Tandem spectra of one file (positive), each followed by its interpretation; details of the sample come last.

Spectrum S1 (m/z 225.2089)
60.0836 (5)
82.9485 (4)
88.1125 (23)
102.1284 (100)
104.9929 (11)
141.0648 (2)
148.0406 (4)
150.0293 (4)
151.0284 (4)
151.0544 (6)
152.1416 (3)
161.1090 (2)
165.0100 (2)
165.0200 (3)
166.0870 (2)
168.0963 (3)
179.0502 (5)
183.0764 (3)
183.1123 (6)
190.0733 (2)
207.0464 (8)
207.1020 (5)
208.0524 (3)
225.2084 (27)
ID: By mass alone: 102.1284 C6H16N+, 88.1125 C5H14N+. Retention time: 0.3 min.

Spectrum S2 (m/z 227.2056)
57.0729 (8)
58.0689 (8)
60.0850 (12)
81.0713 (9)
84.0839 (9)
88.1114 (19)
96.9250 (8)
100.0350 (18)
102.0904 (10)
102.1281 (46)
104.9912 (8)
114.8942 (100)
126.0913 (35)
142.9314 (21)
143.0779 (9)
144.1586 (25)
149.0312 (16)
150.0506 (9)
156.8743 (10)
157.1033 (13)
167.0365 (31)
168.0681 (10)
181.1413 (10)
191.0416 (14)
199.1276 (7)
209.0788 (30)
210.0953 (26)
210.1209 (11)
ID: No annotation. Retention time: 0.4 min.

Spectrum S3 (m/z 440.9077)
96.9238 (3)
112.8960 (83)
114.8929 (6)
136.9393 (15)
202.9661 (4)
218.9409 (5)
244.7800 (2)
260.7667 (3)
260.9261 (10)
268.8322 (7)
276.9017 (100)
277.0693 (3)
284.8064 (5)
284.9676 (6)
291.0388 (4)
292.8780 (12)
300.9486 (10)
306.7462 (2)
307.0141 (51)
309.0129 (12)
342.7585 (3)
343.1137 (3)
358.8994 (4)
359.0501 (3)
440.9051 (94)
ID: Likely inorganic or metal-containing ion. Confidence 0.80. Retention time: 0.4 min.

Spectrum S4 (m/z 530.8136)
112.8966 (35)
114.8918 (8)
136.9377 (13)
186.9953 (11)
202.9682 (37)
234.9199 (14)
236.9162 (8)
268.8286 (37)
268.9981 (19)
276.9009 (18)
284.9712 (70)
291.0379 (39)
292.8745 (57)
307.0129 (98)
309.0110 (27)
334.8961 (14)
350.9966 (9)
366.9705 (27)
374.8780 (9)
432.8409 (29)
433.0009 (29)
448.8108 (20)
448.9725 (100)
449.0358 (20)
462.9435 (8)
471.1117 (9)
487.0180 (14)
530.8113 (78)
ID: Likely inorganic or metal-containing ion. Confidence 0.80. Retention time: 0.4 min.

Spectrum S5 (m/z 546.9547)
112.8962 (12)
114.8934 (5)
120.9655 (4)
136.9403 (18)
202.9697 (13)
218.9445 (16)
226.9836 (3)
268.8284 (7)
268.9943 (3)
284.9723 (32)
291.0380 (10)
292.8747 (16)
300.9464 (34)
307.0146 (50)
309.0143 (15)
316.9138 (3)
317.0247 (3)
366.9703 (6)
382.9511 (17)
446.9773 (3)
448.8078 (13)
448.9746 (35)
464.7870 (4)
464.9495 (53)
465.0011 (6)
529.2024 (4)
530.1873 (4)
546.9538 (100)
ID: Likely inorganic or metal-containing ion. Confidence 0.80. Retention time: 0.4 min.

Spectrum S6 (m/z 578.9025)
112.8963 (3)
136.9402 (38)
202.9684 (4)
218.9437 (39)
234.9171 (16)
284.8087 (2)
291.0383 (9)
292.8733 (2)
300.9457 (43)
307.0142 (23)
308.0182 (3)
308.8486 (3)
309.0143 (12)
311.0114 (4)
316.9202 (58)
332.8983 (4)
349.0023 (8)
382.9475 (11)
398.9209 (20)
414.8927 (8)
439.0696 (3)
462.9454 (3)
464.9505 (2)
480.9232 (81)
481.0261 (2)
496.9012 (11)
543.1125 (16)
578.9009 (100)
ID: Likely inorganic or metal-containing ion. Confidence 0.80. Retention time: 0.4 min.

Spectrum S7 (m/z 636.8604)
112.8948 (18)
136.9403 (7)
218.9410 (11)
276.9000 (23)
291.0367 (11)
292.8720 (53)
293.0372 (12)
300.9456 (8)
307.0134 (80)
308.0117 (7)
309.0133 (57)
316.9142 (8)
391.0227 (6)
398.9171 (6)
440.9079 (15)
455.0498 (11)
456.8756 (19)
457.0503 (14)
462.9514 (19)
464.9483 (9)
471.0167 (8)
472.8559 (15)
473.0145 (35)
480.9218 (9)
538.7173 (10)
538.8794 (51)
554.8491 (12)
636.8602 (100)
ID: Likely inorganic or metal-containing ion. A better scan would help confirm this. Confidence 0.78. Retention time: 0.4 min.

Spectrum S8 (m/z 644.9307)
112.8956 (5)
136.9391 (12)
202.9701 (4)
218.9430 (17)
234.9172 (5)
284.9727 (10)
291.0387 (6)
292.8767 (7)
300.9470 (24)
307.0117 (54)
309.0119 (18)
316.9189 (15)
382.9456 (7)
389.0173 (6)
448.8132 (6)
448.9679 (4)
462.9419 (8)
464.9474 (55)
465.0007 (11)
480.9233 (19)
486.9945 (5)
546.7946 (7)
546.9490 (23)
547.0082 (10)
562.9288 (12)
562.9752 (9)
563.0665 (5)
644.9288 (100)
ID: Likely inorganic or metal-containing ion. Confidence 0.80. Retention time: 0.4 min.

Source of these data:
Organism: Homo sapiens
Clinical group: scleroderma, low risk of PAH
Method: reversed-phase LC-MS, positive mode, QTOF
Treatment: peak exercise
Material: plasma
Project: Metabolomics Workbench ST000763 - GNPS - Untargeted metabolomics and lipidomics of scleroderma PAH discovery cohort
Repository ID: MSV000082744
